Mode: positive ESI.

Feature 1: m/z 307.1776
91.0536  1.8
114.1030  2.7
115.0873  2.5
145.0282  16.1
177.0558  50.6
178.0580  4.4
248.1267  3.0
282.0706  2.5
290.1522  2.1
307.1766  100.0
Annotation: Likely Feruloyl agmatine, COc1cc(C=CC(=O)NCCCCNC(=N)N)ccc1O (C15H22N4O3, [M+H]+). Class: Cinnamic acids and derivatives. Retention time: 110 s.
Fragment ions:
  m/z 114.1030 C5H12N3+ (*CCCCNC(=N)N)
  m/z 115.0873 C5H11N2O+
  m/z 145.0282 C9H5O2+
  m/z 177.0558 C10H9O3+ feruloyl acylium
  m/z 248.1267 C14H18NO3+ (*CCCCNC(=O)C=Cc1ccc(O)c(OC)c1)
  m/z 290.1522 C15H20N3O3+ (NH3 lost)
  m/z 307.1766 C15H23N4O3+ precursor
Possible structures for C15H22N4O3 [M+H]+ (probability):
  Feruloyl agmatine, COc1cc(C=CC(=O)NCCCCNC(=N)N)ccc1O, p=80%
  other, p=20%

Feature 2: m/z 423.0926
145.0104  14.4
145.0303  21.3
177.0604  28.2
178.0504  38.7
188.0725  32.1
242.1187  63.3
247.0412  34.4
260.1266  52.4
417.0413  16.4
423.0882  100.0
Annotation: Best ion formula, uncertain: C17H20NaO11+. A better scan would help confirm this. Retention time: 111 s.

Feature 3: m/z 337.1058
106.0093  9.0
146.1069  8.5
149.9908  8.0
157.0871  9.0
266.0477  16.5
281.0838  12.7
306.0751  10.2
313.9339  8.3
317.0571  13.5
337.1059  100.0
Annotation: Best ion formula, uncertain: C18H18NaO5+. A better scan would help confirm this. Retention time: 111 s.

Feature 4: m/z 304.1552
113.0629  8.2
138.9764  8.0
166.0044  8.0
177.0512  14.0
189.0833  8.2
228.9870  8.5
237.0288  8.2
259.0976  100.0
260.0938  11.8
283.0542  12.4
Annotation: Composition C17H22NO4+; not identified further. A better scan would help confirm this. Retention time: 111 s.
Fragment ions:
  m/z 259.0976 C15H15O4+ (C2H7N lost)
  m/z 260.0938 C14H14NO4+ (C3H8 lost)

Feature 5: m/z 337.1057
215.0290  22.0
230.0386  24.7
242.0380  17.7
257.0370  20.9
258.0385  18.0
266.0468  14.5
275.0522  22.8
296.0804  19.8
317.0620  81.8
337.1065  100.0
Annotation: Best ion formula, uncertain: C18H18NaO5+. A better scan would help confirm this. Much of the strong signal is not assigned to this ion. Retention time: 112 s.

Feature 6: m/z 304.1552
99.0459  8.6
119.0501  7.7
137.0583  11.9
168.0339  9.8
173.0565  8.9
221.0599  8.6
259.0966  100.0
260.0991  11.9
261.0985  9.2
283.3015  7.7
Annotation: Composition C17H22NO4+; not identified further. A better scan would help confirm this. Retention time: 112 s.
Fragment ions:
  m/z 119.0501 C8H7O+
  m/z 137.0583 C8H9O2+
  m/z 259.0966 C15H15O4+ (C2H7N lost)

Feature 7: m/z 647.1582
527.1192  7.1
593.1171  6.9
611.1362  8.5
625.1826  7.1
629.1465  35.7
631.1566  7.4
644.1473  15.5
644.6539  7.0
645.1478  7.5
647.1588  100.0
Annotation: Best ion formula, uncertain: C28H32NaO16+. Retention time: 120 s.
Fragment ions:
  m/z 629.1465 C28H30NaO15+ (H2O lost)
  m/z 647.1588 C28H32NaO16+ precursor

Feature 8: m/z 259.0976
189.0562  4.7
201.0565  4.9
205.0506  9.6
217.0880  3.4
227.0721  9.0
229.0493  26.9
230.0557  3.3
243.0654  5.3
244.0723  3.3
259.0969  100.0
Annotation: Ion C15H15O4+, likely [M+H]+ of C15H14O4; structure open. Retention time: 121 s.
Fragment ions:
  m/z 205.0506 C11H9O4+ (C4H6 lost)
  m/z 227.0721 C14H11O3+ (CH4O lost)
  m/z 229.0493 C13H9O4+ (C2H6 lost)
  m/z 243.0654 C14H11O4+ (CH4 lost)
  m/z 259.0969 C15H15O4+ precursor
Possible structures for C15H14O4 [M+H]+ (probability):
  Xanthoxyletin, COc1c2c(cc3oc(=O)ccc13)OC(C)(C)C=C2, p=24%
  5-Methoxyseselin, COc1cc2c(c3oc(=O)ccc13)C=CC(C)(C)O2, p=7%
  other, p=69%

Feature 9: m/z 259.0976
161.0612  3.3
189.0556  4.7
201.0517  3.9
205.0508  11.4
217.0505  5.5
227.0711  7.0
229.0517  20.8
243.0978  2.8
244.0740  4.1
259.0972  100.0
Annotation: Ion C15H15O4+, likely [M+H]+ of C15H14O4; structure open. Retention time: 122 s.

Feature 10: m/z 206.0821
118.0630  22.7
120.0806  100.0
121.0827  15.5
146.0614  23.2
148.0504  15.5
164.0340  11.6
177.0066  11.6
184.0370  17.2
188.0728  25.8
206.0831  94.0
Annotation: Precursor loses H2O to 188.0728, C3H6 to 164.0340, C2H4O2 to 146.0614, C3H2O3 to 120.0806. Ranked ion formulas (unconfirmed): C11H12NO3+ 0.68. The first would be C11H11NO3 as [M+H]+. Assuming C11H12NO3+: peaks explained: 164.0340 C8H6NO3+, 120.0806 C8H10N+. Retention time: 122 s.

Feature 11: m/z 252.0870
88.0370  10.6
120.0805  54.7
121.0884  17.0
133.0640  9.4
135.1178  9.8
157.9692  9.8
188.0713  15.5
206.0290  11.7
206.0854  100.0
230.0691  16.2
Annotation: Composition C12H14NO5+; not identified further. A better scan would help confirm this. Retention time: 124 s.

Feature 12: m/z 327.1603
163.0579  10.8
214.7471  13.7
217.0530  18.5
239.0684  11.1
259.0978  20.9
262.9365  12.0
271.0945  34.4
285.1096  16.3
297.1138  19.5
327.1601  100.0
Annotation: Best ion formula, uncertain: C20H23O4+. Retention time: 127 s.

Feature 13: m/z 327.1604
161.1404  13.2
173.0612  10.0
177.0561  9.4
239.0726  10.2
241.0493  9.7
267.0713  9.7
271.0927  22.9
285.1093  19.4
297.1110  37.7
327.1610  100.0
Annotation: Best ion formula, uncertain: C20H23O4+. Retention time: 128 s.

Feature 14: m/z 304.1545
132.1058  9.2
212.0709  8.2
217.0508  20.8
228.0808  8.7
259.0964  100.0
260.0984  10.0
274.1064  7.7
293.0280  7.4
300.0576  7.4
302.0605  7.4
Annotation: Best ion formula, uncertain: C17H22NO4+. Retention time: 129 s.
Fragment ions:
  m/z 217.0508 C12H9O4+ (C5H13N lost)
  m/z 259.0964 C15H15O4+ (C2H7N lost)
  m/z 274.1064 C15H16NO4+ (C2H6 lost)

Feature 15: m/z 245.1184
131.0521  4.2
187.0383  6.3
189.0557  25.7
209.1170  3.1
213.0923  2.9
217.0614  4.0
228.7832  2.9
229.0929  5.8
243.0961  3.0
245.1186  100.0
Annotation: Best ion formula, uncertain: C15H17O3+. Class: Coumarins and derivatives. Retention time: 129 s.
Fragment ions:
  m/z 187.0383 C11H7O3+ (C4H10 lost)
  m/z 189.0557 C11H9O3+ (C4H8 lost)
  m/z 213.0923 C14H13O2+ (CH4O lost)
  m/z 245.1186 C15H17O3+ precursor
Possible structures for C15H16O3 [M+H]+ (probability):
  Osthole, COc1ccc2ccc(=O)oc2c1CC=C(C)C, p=25%
  7-methoxy-8-pent-2-enylchromen-2-one, CCC=CCc1c(OC)ccc2ccc(=O)oc12, p=5%
  other, p=70%

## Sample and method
Organism: Citrus sinensis
Acquired on: maXis 4G
Preparation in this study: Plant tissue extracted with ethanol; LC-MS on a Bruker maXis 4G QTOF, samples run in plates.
This injection: hlb disease rating: 3.5; material: Budwood; genotype: rootstock: Sour Orange; health: Sick; strain: Parson Brown
Data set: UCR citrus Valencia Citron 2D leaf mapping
